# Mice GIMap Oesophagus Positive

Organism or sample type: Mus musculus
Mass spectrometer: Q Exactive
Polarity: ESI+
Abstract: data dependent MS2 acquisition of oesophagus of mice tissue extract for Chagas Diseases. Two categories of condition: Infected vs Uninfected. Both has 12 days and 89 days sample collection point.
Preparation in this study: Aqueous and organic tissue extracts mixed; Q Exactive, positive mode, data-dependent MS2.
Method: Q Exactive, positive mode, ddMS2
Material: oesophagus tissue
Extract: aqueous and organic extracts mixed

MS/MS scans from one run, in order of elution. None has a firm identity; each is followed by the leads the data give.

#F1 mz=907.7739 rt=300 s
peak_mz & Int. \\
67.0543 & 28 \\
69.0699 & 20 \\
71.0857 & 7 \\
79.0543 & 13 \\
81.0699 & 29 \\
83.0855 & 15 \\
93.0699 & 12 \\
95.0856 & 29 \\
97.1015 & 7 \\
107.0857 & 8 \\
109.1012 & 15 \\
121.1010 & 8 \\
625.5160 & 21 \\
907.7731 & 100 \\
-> Likely formula C57H104O6 ([M+Na]+, ion C57H104NaO6+). Likely class: Glycerolipids. Confidence 0.94.
Peak formulas, by exact mass: 907.7731: C57H104NaO6+ (precursor) | 625.5160: C39H70NaO4+ | 121.1010: C9H13+ | 109.1012: C8H13+ | 107.0857: C8H11+ | 97.1015: C7H13+ | 95.0856: C7H11+ | 93.0699: C7H9+ | 83.0855: C6H11+ | 81.0699: C6H9+ | 79.0543: C6H7+ | 71.0857: C5H11+ | 69.0699: C5H9+ | 67.0543: C5H7+

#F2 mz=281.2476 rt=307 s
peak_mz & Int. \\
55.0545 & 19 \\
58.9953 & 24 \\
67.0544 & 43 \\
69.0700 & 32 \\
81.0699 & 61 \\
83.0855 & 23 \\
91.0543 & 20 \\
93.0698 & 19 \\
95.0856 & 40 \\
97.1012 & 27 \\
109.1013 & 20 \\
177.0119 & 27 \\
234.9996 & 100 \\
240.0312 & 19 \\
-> The ion is C18H33O2+. Likely class: Fatty Acyls. Confidence 1.00.
Peak formulas, by exact mass: 109.1013: C8H13+ | 97.1012: C7H13+ | 95.0856: C7H11+ | 93.0698: C7H9+ | 91.0543: C7H7+ | 83.0855: C6H11+ | 81.0699: C6H9+ | 69.0700: C5H9+ | 67.0544: C5H7+ | 55.0545: C4H7+

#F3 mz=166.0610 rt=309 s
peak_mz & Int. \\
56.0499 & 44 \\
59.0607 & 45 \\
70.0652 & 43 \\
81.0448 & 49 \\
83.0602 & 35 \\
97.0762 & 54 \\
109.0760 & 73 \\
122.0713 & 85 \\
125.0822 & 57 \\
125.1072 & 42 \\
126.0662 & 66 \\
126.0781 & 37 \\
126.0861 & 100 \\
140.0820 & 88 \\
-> Neutral losses: CO2 to 122.0713. Fragments with one fitting formula: 126.0662 C5H8N3O+, 122.0713 C6H8N3+, 83.0602 C4H7N2+, 81.0448 C4H5N2+, 70.0652 C4H8N+, 59.0607 C2H7N2+, 56.0499 C3H6N+. Formula: undetermined. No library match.

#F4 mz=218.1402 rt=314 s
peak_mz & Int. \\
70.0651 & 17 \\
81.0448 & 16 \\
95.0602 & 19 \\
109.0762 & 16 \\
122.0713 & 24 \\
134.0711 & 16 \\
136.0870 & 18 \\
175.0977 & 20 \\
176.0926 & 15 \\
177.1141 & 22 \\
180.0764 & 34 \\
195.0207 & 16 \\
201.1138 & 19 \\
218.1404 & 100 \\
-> The ion is C11H16N5+. This scan alone may not settle the call. Confidence 0.92.
Peak formulas, by exact mass: 218.1404: C11H16N5+ (precursor) | 201.1138: C11H13N4+ loss of NH3 | 176.0926: C8H10N5+ loss of C3H6 | 175.0977: C9H11N4+ loss of C2H5N | 136.0870: C7H10N3+ loss of C4H6N2 | 134.0711: C7H8N3+ loss of C4H8N2 | 122.0713: C6H8N3+ loss of C5H8N2 | 109.0762: C6H9N2+ | 95.0602: C5H7N2+ | 81.0448: C4H5N2+ | 70.0651: C4H8N+

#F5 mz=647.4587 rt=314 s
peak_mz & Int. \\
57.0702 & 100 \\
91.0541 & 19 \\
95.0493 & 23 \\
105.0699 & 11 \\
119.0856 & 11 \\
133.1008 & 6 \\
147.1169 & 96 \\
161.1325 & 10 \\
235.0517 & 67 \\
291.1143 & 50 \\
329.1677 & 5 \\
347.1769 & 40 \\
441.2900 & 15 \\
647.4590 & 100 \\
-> [M+H]+ of C42H63O3P; best candidate, uncertain: Irgafos 168, CC(C)(C)c1ccc(OP(Oc2ccc(C(C)(C)C)cc2C(C)(C)C)Oc2ccc(C(C)(C)C)cc2C(C)(C)C)c(C(C)(C)C)c1. Likely class: Benzene and substituted derivatives. Confidence 0.51.
Chance of each structure for C42H63O3P [M+H]+: 51% Irgafos 168, CC(C)(C)c1ccc(OP(Oc2ccc(C(C)(C)C)cc2C(C)(C)C)Oc2ccc(C(C)(C)C)cc2C(C)(C)C)c(C(C)(C)C)c1 | 7% tris(3,5-ditert-butylphenyl) phosphite, CC(C)(C)c1cc(OP(Oc2cc(C(C)(C)C)cc(C(C)(C)C)c2)Oc2cc(C(C)(C)C)cc(C(C)(C)C)c2)cc(C(C)(C)C)c1 | 42% not listed
Peak formulas, by exact mass: 647.4590: C42H64O3P+ (precursor) | 347.1769: C20H28O3P+ | 291.1143: C16H20O3P+ | 235.0517: C12H12O3P+ | 161.1325: C12H17+ | 147.1169: C11H15+ | 133.1008: C10H13+ | 119.0856: C9H11+ | 105.0699: C8H9+ | 91.0541: C7H7+ | 57.0702: C4H9+

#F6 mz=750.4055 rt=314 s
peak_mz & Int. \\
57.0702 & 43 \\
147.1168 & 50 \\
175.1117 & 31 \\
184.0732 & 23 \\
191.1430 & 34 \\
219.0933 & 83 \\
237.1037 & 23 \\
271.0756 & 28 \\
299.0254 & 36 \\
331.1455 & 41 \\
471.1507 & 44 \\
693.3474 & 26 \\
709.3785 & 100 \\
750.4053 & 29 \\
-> Fragments with one fitting formula: 147.1168 C11H15+, 57.0702 C4H9+. Formula: undetermined. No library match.

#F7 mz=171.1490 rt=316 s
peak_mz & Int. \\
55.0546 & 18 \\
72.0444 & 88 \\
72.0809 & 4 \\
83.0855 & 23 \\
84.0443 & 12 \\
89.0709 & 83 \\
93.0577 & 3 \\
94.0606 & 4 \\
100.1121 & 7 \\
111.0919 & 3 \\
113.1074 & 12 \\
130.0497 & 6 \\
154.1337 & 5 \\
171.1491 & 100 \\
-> [M+H]+ of C9H18N2O; a weak lead is 3-Cyclohexyl-1,1-dimethylurea, CN(C)C(=O)NC1CCCCC1 or something close to it. Confidence 0.56.
Chance of each structure for C9H18N2O [M+H]+: 44% 3-Cyclohexyl-1,1-dimethylurea, CN(C)C(=O)NC1CCCCC1 | 56% not listed
Peak formulas, by exact mass: 171.1491: C9H19N2O+ (precursor) | 113.1074: C6H13N2+ loss of C3H6O | 100.1121: C6H14N+ loss of C3H5NO | 89.0709: C3H9N2O+ loss of C6H10 | 84.0443: C4H6NO+ loss of C5H13N | 83.0855: C6H11+ loss of C3H8N2O | 72.0809: C4H10N+ loss of C5H9NO | 72.0444: C3H6NO+ loss of C6H13N | 55.0546: C4H7+

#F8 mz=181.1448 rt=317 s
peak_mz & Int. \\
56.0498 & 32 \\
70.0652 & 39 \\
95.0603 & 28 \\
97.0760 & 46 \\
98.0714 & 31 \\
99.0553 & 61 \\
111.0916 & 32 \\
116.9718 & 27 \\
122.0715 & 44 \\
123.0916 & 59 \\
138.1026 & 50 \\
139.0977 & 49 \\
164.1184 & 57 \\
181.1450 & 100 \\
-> The ion is C9H17N4+. Confidence 0.98.
Peak formulas, by exact mass: 181.1450: C9H17N4+ (precursor) | 164.1184: C9H14N3+ loss of NH3 | 139.0977: C6H11N4+ loss of C3H6 | 138.1026: C7H12N3+ loss of C2H5N | 123.0916: C7H11N2+ loss of C2H6N2 | 122.0715: C6H8N3+ loss of C3H9N | 111.0916: C6H11N2+ loss of C3H6N2 | 98.0714: C4H8N3+ loss of C5H9N | 97.0760: C5H9N2+ loss of C4H8N2 | 95.0603: C5H7N2+ loss of C4H10N2 | 70.0652: C4H8N+ | 56.0498: C3H6N+

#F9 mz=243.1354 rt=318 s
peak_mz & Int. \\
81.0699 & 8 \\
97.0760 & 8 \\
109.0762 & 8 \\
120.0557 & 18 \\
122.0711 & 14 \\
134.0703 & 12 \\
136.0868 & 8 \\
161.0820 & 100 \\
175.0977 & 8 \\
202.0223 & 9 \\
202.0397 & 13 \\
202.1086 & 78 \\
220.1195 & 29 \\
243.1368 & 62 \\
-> Fragments with one fitting formula: 161.0820 C8H9N4+, 136.0868 C7H10N3+, 122.0711 C6H8N3+, 120.0557 C6H6N3+, 109.0762 C6H9N2+, 97.0760 C5H9N2+, 81.0699 C6H9+. Formula candidates: C12H15N6+ 0.37. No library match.

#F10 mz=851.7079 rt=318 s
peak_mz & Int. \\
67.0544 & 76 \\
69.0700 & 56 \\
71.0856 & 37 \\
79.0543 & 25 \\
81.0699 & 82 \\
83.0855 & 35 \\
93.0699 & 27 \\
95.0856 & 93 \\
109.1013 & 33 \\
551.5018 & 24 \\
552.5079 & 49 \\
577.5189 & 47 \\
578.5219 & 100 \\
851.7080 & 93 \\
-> The ion is C53H96NaO6+. Likely class: Glycerolipids. This scan alone may not settle the call. Confidence 0.91.
Peak formulas, by exact mass: 851.7080: C53H96NaO6+ (precursor) | 577.5189: C37H69O4+ | 109.1013: C8H13+ | 95.0856: C7H11+ | 93.0699: C7H9+ | 83.0855: C6H11+ | 81.0699: C6H9+ | 79.0543: C6H7+ | 71.0856: C5H11+ | 69.0700: C5H9+ | 67.0544: C5H7+

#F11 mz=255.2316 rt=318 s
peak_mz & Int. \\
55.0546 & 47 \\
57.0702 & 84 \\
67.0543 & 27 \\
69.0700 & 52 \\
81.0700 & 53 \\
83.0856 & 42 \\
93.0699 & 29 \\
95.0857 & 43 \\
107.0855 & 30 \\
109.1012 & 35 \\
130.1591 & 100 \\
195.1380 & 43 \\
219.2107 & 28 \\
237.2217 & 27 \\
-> The ion is C16H31O2+. Likely class: Fatty Acyls. Confidence 1.00.
Peak formulas, by exact mass: 237.2217: C16H29O+ loss of H2O | 219.2107: C16H27+ loss of 2 H2O | 109.1012: C8H13+ | 107.0855: C8H11+ | 95.0857: C7H11+ | 93.0699: C7H9+ | 83.0856: C6H11+ | 81.0700: C6H9+ | 69.0700: C5H9+ | 67.0543: C5H7+ | 57.0702: C4H9+ | 55.0546: C4H7+

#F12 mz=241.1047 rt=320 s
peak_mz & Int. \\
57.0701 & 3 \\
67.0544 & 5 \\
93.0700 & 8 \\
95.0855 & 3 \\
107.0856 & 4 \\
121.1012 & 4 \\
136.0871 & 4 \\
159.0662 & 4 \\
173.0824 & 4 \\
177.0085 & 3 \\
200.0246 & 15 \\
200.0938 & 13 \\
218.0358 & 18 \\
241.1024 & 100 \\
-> Fragments with one fitting formula: 173.0824 C9H9N4+, 159.0662 C8H7N4+, 136.0871 C7H10N3+, 95.0855 C7H11+, 67.0544 C5H7+, 57.0701 C4H9+. Formula: undetermined. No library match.

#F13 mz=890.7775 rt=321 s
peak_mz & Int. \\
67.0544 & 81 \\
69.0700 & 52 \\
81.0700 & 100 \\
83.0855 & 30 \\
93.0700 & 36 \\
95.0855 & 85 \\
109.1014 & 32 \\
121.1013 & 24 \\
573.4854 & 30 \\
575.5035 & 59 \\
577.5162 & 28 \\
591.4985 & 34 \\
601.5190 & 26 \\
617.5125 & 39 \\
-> Fragments with one fitting formula: 121.1013 C9H13+, 109.1014 C8H13+, 95.0855 C7H11+, 93.0700 C7H9+, 83.0855 C6H11+, 81.0700 C6H9+, 69.0700 C5H9+, 67.0544 C5H7+. Formula: undetermined. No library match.

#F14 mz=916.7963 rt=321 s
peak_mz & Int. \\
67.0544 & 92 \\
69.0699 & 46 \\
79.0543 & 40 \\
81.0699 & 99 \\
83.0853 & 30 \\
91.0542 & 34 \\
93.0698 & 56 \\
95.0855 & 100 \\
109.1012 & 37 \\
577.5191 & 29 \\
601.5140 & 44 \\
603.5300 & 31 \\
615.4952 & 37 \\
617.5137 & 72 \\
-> Tentative composition C57H106NO7+.
Peak formulas, by exact mass: 617.5137: C39H69O5+ | 577.5191: C37H69O4+ | 109.1012: C8H13+ | 95.0855: C7H11+ | 93.0698: C7H9+ | 91.0542: C7H7+ | 83.0853: C6H11+ | 81.0699: C6H9+ | 79.0543: C6H7+ | 69.0699: C5H9+ | 67.0544: C5H7+

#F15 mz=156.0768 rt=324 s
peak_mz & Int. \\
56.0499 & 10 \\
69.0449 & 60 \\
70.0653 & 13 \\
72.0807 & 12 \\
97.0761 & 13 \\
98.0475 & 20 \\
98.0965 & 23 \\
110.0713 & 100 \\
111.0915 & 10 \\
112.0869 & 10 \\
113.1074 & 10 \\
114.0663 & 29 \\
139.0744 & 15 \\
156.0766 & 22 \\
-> Likely formula C6H9N3O2 ([M+H]+, ion C6H10N3O2+). Confidence 0.86.
Chance of each structure for C6H9N3O2 [M+H]+: 13% histidine, NC(Cc1c[nH]cn1)C(=O)O | 7% 3-(1-Pyrazolyl)-alanine, NC(Cn1cccn1)C(=O)O | 7% 2-(pyrazol-1-ylamino)propanoic acid, CC(Nn1cccn1)C(=O)O | 73% not listed
Peak formulas, by exact mass: 156.0766: C6H10N3O2+ (precursor) | 139.0744: C6H9N3O+• | 114.0663: C4H8N3O+ loss of C2H2O | 112.0869: C5H10N3+ loss of CO2 | 110.0713: C5H8N3+ loss of CH2O2 | 97.0761: C5H9N2+ loss of CHNO2 | 72.0807: C4H10N+ loss of C2N2O2 | 70.0653: C4H8N+ loss of C2H2N2O2 | 69.0449: C3H5N2+ loss of C3H5NO2 | 56.0499: C3H6N+

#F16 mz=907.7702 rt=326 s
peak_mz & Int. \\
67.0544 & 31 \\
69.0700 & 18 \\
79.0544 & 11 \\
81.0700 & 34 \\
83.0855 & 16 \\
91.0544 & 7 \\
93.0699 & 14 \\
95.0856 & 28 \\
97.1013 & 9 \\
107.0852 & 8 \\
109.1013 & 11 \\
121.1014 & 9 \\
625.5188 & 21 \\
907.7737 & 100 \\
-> Likely formula C57H104O6 ([M+Na]+, ion C57H104NaO6+). Likely class: Glycerolipids. Confidence 0.94.
Peak formulas, by exact mass: 907.7737: C57H104NaO6+ (precursor) | 625.5188: C41H69O4+ | 121.1014: C9H13+ | 109.1013: C8H13+ | 107.0852: C8H11+ | 97.1013: C7H13+ | 95.0856: C7H11+ | 93.0699: C7H9+ | 91.0544: C7H7+ | 83.0855: C6H11+ | 81.0700: C6H9+ | 79.0544: C6H7+ | 69.0700: C5H9+ | 67.0544: C5H7+

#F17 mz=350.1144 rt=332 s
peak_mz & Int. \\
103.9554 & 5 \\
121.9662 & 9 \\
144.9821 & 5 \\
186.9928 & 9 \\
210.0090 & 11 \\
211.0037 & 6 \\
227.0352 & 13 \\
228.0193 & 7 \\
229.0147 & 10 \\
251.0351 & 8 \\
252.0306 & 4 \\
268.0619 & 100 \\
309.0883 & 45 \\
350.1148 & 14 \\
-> Formula candidates: C14H21N3NaO4S+ 0.13. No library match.

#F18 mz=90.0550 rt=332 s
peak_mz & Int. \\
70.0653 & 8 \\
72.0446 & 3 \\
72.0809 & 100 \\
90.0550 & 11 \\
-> The ion is C3H8NO2+. Much of the strong signal is not assigned to this ion.

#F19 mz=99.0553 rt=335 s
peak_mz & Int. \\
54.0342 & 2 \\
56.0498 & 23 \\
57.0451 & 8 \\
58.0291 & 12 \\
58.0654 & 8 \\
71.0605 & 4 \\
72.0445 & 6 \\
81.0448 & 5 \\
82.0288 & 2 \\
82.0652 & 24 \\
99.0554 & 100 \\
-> The ion is C4H7N2O+. Confidence 1.00.
Peak formulas, by exact mass: 99.0554: C4H7N2O+ (precursor) | 82.0288: C4H4NO+ loss of NH3 | 81.0448: C4H5N2+ loss of H2O | 72.0445: C3H6NO+ loss of HCN | 71.0605: C3H7N2+ loss of CO | 58.0291: C2H4NO+ loss of C2H3N | 57.0451: C2H5N2+ loss of C2H2O | 56.0498: C3H6N+ loss of HNCO | 54.0342: C3H4N+ loss of CH3NO

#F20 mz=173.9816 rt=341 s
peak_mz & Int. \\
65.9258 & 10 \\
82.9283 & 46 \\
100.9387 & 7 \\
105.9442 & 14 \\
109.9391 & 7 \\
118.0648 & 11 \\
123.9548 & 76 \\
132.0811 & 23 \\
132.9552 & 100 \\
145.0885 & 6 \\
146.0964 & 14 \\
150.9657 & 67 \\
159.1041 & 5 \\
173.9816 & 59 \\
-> Formula: undetermined. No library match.

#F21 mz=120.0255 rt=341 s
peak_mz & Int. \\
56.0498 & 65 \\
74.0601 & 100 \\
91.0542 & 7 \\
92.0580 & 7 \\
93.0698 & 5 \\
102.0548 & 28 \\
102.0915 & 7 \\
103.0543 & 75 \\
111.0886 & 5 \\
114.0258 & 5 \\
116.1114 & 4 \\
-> Formula: undetermined. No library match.

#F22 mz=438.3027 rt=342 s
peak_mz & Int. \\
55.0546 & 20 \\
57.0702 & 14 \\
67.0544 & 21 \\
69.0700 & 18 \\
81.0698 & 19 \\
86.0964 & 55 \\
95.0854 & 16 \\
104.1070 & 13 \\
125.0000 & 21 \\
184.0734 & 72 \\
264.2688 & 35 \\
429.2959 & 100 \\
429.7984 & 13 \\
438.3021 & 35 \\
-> Fragments with one fitting formula: 104.1070 C5H14NO+, 95.0854 C7H11+, 86.0964 C5H12N+, 81.0698 C6H9+, 69.0700 C5H9+, 67.0544 C5H7+, 57.0702 C4H9+, 55.0546 C4H7+. Formula: undetermined. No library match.

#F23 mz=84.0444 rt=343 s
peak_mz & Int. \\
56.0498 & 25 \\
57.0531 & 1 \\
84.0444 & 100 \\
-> Likely formula C4H5NO ([M+H]+, ion C4H6NO+). Confidence 0.80.
Peak formulas, by exact mass: 84.0444: C4H6NO+ (precursor) | 56.0498: C3H6N+ loss of CO

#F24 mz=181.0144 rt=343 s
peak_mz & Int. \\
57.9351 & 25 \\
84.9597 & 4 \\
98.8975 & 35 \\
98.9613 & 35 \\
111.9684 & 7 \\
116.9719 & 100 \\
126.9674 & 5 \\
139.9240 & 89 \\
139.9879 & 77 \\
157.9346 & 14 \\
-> Reads as inorganic or metal-containing ion. Confidence 0.80.

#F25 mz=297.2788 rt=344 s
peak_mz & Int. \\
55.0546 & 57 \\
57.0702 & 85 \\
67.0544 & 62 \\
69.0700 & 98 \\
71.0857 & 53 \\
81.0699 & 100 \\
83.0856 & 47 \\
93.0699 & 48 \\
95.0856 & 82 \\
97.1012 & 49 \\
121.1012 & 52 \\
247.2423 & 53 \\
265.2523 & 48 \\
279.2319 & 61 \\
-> Tentatively the lipid FA 18:1 methyl ester (C19H36O2, [M+H]+). Confidence 0.63.
Peak formulas, by exact mass: 265.2523: C18H33O+ loss of CH4O | 247.2423: C18H31+ loss of CH6O2 | 121.1012: C9H13+ | 97.1012: C7H13+ | 95.0856: C7H11+ | 93.0699: C7H9+ | 83.0856: C6H11+ | 81.0699: C6H9+ | 71.0857: C5H11+ | 69.0700: C5H9+ | 67.0544: C5H7+ | 57.0702: C4H9+ | 55.0546: C4H7+

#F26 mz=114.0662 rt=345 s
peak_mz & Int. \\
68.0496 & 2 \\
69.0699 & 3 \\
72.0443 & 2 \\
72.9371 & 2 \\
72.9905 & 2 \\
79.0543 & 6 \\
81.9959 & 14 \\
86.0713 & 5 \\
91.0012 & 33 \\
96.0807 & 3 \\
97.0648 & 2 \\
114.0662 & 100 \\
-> The ion is C4H8N3O+. This scan alone may not settle the call.

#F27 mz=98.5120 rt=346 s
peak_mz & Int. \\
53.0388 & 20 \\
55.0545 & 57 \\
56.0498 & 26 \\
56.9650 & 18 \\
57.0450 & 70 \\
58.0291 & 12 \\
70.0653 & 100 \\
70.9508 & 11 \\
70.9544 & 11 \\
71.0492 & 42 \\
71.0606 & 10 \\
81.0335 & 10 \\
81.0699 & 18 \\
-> Formula: undetermined. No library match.

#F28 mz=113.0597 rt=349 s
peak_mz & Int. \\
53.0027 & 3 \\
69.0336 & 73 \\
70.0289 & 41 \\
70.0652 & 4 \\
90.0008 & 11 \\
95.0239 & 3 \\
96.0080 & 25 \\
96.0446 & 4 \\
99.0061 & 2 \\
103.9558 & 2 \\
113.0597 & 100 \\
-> The ion is C6H9O2+.

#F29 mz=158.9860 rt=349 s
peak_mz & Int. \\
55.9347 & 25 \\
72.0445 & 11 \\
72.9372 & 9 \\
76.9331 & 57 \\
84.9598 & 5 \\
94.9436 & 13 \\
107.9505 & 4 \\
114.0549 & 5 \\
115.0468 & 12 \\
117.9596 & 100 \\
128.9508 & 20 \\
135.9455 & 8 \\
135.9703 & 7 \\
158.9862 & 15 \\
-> Reads as inorganic or metal-containing ion. This scan alone may not settle the call. Confidence 0.76.
